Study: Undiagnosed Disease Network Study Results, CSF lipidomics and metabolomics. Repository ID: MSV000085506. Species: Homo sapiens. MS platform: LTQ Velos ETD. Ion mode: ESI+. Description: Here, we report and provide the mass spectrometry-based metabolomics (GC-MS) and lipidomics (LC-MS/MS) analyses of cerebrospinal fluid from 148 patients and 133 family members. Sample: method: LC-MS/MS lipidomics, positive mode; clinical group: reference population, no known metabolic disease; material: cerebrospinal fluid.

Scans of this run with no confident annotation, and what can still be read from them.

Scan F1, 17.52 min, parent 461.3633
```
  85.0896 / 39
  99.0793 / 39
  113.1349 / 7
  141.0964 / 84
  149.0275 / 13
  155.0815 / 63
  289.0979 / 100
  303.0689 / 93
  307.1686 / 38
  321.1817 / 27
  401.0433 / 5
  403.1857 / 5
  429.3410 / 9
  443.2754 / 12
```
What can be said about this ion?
Composition C29H49O4+; not identified further. This scan alone may not settle the call. Some main peaks are unassigned, so the spectrum may be mixed.

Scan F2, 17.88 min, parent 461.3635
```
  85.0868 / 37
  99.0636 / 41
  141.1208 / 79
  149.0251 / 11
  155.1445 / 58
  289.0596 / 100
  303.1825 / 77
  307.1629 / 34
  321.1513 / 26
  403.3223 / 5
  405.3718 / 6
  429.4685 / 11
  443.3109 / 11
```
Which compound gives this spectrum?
Tentative composition C29H49O4+. This scan alone may not settle the call. Some main peaks are unassigned, so the spectrum may be mixed.

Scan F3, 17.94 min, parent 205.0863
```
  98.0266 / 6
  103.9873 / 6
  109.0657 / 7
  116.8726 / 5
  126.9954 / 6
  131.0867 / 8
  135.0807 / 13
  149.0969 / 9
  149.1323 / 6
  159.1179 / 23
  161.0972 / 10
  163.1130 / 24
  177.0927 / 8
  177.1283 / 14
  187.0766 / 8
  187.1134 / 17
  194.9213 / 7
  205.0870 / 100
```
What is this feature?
Tentative composition C12H13O3+.

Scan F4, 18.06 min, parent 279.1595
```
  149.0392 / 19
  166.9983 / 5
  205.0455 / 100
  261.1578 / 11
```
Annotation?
Tentative composition C16H23O4+. Some main peaks are unassigned, so the spectrum may be mixed.

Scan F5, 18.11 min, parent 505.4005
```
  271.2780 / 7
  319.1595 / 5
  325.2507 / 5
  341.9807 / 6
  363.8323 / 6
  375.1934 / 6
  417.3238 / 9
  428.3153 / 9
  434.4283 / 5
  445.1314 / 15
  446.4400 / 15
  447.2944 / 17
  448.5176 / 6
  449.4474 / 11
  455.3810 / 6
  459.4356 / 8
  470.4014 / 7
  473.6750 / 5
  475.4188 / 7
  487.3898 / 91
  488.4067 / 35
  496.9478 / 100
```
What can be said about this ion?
Tentative composition C30H53N2O4+.

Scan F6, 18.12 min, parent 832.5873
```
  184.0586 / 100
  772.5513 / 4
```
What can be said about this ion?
Tentative composition C48H83NO8P+. This scan alone may not settle the call.

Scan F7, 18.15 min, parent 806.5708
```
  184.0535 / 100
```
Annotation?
A weak lead: PC 38:6, C46H80NO8P, [M+H]+. This scan alone may not settle the call.

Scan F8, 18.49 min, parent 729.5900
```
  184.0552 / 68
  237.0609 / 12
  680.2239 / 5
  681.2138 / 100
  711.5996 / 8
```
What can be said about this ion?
Tentative composition C41H82N2O6P+. This scan alone may not settle the call. Some main peaks are unassigned, so the spectrum may be mixed.
